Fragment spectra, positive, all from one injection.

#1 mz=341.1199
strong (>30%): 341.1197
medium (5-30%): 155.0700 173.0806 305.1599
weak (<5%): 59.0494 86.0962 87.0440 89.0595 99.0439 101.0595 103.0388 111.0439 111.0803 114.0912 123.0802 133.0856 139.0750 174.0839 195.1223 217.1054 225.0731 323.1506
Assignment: Tentative composition C14H22NaO8+. (p = 0.63). RT = 3.0 min.
Annotated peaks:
  m/z 59.0494 C3H7O+
  m/z 87.0440 C4H7O2+
  m/z 89.0595 C4H9O2+
  m/z 99.0439 C5H7O2+
  m/z 101.0595 C5H9O2+
  m/z 103.0388 C4H7O3+
  m/z 111.0439 C6H7O2+
  m/z 111.0803 C7H11O+
  m/z 123.0802 C8H11O+
  m/z 133.0856 C6H13O3+
  m/z 139.0750 C8H11O2+
  m/z 155.0700 C8H11O3+
  m/z 173.0806 C8H13O4+
  m/z 195.1223 C8H19O5+
  m/z 225.0731 C9H14NaO5+
  m/z 341.1197 precursor

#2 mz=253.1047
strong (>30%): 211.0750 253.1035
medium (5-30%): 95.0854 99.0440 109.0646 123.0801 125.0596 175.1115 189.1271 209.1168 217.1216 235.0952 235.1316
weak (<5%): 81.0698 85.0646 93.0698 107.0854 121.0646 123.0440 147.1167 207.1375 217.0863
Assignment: Tentative composition C11H18NaO5+. RT = 3.1 min

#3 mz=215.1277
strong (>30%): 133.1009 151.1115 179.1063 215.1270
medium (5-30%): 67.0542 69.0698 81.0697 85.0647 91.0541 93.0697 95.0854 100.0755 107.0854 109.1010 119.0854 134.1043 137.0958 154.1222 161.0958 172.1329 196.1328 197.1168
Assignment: A weak lead: FA 11:2;O2, C11H18O4, [M+H]+. (p = 0.58). RT = 3.1 min.
Annotated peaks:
  m/z 67.0542 C5H7+
  m/z 69.0698 C5H9+
  m/z 81.0697 C6H9+
  m/z 85.0647 C5H9O+
  m/z 91.0541 C7H7+
  m/z 93.0697 C7H9+
  m/z 95.0854 C7H11+
  m/z 107.0854 C8H11+
  m/z 109.1010 C8H13+
  m/z 119.0854 C9H11+ (C2H8O4 lost)
  m/z 133.1009 C10H13+ (CH6O4 lost)
  m/z 137.0958 C9H13O+ (C2H6O3 lost)
  m/z 151.1115 C10H15O+ (CH2O2 + H2O lost)
  m/z 161.0958 C11H13O+ (3 H2O lost)
  m/z 179.1063 C11H15O2+ (2 H2O lost)
  m/z 197.1168 C11H17O3+ (H2O lost)
  m/z 215.1270 precursor

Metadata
Source given for the study: built environment
MS platform: Q Exactive
Study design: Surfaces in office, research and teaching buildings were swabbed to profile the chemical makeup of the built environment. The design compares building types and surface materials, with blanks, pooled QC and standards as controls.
This injection: setting: research building; surface location: stair_handrail; extract: 50% ethanol; material: metal surface swab; method: C18 positive ESI Q Exactive Plus
Project: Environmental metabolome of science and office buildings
Tags: built environment
MassIVE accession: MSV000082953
